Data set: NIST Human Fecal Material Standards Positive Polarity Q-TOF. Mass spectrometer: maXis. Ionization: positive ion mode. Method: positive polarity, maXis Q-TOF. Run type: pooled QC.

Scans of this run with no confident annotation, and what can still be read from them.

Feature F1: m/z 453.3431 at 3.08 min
(100.1125,0.20) [C6H14N+] | (131.0038,0.04) | (140.0709,0.06) [C7H10NO2+] | (182.1551,0.21) | (183.1566,0.07) | (209.1653,0.32) [C12H21N2O+] | (210.1499,0.59) [C12H20NO2+] | (211.1502,0.04) | (226.1944,0.14) | (227.1761,0.07)
(326.2795,0.16) | (336.2326,0.08) | (435.3313,0.25) [C24H43N4O3+ (H2O lost)] | (436.3351,0.05) | (437.3327,0.06) | (453.3450,1.00) [C24H45N4O4+ (precursor)]
Interpretation: Best ion formula, uncertain: C24H45N4O4+. Estimated probability 0.76.

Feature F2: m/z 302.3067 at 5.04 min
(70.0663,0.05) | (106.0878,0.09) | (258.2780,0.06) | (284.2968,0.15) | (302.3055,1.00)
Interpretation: Likely formula C18H39NO2 ([M+H]+, ion C18H40NO2+).

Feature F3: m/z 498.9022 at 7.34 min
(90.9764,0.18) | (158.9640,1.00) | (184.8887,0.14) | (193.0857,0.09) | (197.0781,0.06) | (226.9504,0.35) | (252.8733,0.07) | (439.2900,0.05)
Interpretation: Reads as salt cluster ion (C7H3O10F6Na6+). Estimated probability 0.96.

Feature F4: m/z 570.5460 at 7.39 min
(95.0851,0.10) [C7H11+] | (158.9637,0.07) | (226.9491,0.11) | (254.2847,0.14) [C17H36N+] | (266.2833,0.35) [C18H36N+] | (267.2909,0.15) | (268.2652,0.14) | (284.2946,0.85) [C18H38NO+] | (285.2975,0.16) | (298.3097,0.11) [C19H40NO+]
(302.3069,0.18) [C18H40NO2+] | (516.5134,0.06) [C35H66NO+ (3 H2O lost)] | (534.5245,0.38) [C35H68NO2+ (2 H2O lost)] | (535.5237,0.22) | (552.5345,1.00) [C35H70NO3+ (H2O lost)] | (553.5396,0.46) | (554.5384,0.07) | (570.5442,0.14) [C35H72NO4+ (precursor)]
Interpretation: A weak lead: Cer 35:0;O3, C35H71NO4, [M+H]+. Estimated probability 0.51.

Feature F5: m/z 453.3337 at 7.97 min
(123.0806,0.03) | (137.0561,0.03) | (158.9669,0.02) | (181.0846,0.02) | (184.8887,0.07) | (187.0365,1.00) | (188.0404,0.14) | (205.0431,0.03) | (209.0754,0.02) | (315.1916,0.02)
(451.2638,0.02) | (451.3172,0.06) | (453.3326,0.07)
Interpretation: Best ion formula, uncertain: C28H46NaO3+. Estimated probability 0.58.
Chance of each structure for C28H46O3 [M+Na]+: 11% Cc1c(O)cc2c(c1C=O)OC(C)(CCCC(C)CCCC(C)CCCC(C)C)CC2; 10% Cc1cc(O)c(C=O)c2c1OC(C)(CCCC(C)CCCC(C)CCCC(C)C)CC2; 6% CC(=O)c1c(O)ccc2c1OC(C)(CCCC(C)CCCC(C)CCCC(C)C)CC2; 4% CC(=O)c1cc2c(cc1O)OC(C)(CCCC(C)CCCC(C)CCCC(C)C)CC2; 69% none of these
